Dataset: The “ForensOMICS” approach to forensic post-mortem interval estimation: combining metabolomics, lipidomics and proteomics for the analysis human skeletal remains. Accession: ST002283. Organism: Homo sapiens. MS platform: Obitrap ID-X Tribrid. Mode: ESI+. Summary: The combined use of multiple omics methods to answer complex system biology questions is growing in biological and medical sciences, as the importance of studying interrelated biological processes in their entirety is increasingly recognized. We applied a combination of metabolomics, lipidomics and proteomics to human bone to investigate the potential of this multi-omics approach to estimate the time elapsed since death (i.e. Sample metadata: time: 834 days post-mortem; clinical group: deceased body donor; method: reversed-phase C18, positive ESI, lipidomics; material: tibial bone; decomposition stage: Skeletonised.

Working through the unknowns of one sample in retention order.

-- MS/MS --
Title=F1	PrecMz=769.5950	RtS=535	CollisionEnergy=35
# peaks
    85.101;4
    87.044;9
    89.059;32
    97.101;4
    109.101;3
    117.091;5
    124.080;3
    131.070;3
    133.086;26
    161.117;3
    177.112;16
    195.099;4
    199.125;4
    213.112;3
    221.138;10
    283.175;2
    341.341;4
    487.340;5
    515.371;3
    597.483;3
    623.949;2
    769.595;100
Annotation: Best ion formula, uncertain: C46H82NaO7+. The spectrum may be mixed.

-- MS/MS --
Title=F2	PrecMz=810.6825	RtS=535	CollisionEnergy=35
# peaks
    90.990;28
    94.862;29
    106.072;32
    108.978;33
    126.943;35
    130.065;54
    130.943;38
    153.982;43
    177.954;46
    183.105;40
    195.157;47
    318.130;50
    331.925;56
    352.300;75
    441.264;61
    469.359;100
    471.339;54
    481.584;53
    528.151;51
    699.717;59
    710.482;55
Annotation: Best ion formula, uncertain: C48H92NO8+. A better scan would help confirm this.

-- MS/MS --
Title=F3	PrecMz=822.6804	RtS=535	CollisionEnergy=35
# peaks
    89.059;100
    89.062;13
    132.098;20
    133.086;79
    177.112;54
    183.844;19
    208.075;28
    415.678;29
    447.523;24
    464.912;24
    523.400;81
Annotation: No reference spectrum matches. Formula: undetermined. Low-mass fragments fit 89.059 C4H9O2+. The spectrum may be mixed.

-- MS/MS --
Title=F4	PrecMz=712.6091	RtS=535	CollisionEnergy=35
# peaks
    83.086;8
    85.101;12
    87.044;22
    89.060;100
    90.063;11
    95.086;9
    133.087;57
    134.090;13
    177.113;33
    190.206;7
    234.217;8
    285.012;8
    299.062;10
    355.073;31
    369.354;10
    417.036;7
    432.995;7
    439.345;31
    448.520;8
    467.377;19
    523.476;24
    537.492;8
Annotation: Best ion formula, uncertain: C42H82NO7+.

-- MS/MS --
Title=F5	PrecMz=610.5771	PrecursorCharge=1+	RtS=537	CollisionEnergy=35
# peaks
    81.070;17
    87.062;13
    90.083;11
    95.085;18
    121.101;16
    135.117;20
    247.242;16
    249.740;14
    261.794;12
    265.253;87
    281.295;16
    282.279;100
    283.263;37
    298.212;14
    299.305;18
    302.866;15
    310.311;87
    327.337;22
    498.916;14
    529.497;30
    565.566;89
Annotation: Probably Cer 38:1;O3, C38H75NO4, as [M+H]+.

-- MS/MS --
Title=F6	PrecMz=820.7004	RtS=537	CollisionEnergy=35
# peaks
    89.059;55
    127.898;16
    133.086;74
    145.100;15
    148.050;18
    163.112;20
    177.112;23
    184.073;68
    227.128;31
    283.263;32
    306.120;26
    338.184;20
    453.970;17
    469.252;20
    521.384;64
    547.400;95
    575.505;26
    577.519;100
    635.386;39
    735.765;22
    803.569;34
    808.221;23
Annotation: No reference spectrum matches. Formula: undetermined. Low-mass fragments fit 163.112 C11H15O+, 89.059 C4H9O2+.

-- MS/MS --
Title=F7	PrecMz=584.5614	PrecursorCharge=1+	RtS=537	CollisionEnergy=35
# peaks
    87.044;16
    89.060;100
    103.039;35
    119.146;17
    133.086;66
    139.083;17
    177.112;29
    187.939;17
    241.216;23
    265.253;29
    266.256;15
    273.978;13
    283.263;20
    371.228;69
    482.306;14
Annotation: Best ion formula, uncertain: C36H74NO4+. A better scan would help confirm this.

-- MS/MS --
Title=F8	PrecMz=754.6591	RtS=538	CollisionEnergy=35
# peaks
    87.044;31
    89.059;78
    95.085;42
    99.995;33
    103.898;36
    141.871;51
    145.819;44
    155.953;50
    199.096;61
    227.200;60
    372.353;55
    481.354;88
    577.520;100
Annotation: Best ion formula, uncertain: C45H88NO7+.

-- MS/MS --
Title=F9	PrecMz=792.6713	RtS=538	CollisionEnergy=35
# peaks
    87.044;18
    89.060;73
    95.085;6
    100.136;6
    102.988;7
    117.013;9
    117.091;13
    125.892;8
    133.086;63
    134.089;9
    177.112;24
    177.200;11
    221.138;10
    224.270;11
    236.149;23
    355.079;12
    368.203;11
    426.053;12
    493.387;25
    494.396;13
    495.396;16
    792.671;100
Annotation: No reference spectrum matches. Formula: undetermined. Low-mass fragments fit 117.091 C6H13O2+, 89.060 C4H9O2+, 87.044 C4H7O2+. The spectrum may be mixed.

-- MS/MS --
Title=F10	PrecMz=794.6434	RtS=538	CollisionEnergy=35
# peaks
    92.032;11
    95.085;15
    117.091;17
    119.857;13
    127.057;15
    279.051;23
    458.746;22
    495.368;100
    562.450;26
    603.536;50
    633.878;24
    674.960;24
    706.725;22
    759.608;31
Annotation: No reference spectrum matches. Formula: undetermined. Low-mass fragments fit 117.091 C6H13O2+, 95.085 C7H11+.

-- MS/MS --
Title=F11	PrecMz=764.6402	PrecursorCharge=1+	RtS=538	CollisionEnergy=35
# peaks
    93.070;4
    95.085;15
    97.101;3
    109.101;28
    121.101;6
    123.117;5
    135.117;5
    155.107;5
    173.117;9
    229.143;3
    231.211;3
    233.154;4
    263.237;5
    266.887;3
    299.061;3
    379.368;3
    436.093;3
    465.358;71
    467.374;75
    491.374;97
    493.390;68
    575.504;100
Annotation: Assigned ions: 575.504 C37H67O4+, 493.390 C30H53O5+, 491.374 C30H51O5+, 467.374 C28H51O5+, 465.358 C28H49O5+, 109.101 C8H13+. Likely formula C46H82O7 ([M+NH4]+, ion C46H86NO7+). Class: Glycerolipids.

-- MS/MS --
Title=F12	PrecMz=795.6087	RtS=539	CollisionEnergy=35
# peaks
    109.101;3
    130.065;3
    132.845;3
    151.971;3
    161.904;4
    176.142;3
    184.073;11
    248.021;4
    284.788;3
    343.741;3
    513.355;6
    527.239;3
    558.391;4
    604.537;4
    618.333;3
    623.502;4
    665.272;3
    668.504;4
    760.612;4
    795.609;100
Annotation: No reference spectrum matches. Formula: undetermined. Low-mass fragments fit 130.065 C9H8N+, 109.101 C8H13+.

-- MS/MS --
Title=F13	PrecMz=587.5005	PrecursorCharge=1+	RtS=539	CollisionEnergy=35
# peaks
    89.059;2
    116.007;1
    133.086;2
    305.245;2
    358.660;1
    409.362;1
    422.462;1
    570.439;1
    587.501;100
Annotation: Best ion formula, uncertain: C36H68NaO4+.

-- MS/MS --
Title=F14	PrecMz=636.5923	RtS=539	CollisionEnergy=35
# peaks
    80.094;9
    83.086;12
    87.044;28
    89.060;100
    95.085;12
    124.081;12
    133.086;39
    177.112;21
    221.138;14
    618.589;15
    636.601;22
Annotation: Best ion formula, uncertain: C40H78NO4+. This ion alone may not settle the call. The spectrum may be mixed.

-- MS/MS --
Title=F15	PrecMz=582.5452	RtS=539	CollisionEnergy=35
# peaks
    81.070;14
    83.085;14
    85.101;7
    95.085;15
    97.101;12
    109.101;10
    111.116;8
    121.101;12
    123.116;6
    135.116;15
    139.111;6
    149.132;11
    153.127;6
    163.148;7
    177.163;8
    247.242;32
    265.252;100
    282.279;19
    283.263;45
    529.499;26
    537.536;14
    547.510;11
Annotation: Fragments: 529.499 C36H65O2+, 283.263 C18H35O2+, 265.252 C18H33O+, 247.242 C18H31+. Tentatively 7-[(Z)-icos-11-enoyl]oxyhexadecanoic acid, CCCCCCCCC=CCCCCCCCCCC(=O)OC(CCCCCCCCC)CCCCCC(=O)O or a related isomer (C36H68O4, [M+NH4]+). Class: Fatty Acyls.

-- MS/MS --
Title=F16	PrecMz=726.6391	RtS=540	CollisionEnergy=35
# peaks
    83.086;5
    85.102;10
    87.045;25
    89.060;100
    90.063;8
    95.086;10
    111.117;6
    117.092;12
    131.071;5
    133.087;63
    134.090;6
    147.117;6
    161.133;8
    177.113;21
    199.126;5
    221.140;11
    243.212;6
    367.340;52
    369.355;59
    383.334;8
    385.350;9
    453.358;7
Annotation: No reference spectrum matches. Formula: undetermined. Low-mass fragments fit 95.086 C7H11+, 89.060 C4H9O2+, 87.045 C4H7O2+. The spectrum may be mixed.

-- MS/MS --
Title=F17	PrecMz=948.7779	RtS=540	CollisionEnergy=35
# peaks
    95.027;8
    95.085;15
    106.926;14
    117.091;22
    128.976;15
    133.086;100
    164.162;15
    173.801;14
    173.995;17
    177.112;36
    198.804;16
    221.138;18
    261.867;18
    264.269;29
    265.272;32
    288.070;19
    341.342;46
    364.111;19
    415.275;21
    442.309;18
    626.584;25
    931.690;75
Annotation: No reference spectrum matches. Formula: undetermined. Low-mass fragments fit 117.091 C6H13O2+, 95.085 C7H11+. The spectrum may be mixed.

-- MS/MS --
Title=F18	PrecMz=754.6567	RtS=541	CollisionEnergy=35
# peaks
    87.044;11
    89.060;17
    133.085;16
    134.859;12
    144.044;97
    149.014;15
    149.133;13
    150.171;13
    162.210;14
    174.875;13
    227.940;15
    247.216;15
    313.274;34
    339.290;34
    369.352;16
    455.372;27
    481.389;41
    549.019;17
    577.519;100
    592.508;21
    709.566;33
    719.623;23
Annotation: Ion formula C45H88NO7+; adduct and structure open. Class: Glycerolipids. A better scan would help confirm this.

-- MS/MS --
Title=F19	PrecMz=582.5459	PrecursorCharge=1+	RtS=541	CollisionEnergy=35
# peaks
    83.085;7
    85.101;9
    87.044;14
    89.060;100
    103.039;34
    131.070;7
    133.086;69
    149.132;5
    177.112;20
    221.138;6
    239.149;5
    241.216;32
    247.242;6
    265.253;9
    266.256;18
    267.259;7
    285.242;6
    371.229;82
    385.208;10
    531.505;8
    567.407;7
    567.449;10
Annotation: Tentatively 13-(9Z-octadecenoyloxy)-octadecanoate, CCCCCCCCC=CCCCCCCCC(=O)OC(CCCCC)CCCCCCCCCCCC(=O)O or a related isomer (C36H68O4, [M+NH4]+). Class: Fatty Acyls. A better scan would help confirm this.

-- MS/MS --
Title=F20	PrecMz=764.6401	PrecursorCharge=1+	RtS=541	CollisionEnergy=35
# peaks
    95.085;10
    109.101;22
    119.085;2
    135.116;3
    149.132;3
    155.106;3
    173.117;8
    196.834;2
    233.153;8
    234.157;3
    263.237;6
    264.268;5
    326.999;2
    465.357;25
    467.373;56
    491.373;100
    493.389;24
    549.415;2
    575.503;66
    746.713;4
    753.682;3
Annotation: Likely formula C46H82O7 ([M+NH4]+, ion C46H86NO7+). Class: Glycerolipids.

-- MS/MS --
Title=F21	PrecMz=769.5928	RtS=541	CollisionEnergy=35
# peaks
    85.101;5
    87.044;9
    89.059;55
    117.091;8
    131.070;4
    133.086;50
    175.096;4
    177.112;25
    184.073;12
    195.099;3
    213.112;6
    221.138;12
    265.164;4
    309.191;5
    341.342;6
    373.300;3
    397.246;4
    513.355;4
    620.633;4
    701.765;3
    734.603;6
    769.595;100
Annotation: Best ion formula, uncertain: C46H82NaO7+. The spectrum may be mixed.

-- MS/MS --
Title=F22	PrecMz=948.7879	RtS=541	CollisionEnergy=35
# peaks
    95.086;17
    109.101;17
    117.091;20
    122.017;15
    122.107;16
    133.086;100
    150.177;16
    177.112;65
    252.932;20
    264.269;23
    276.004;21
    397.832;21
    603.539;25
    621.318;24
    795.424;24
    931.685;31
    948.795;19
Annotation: Best ion formula, uncertain: C57H106NO9+. A better scan would help confirm this.
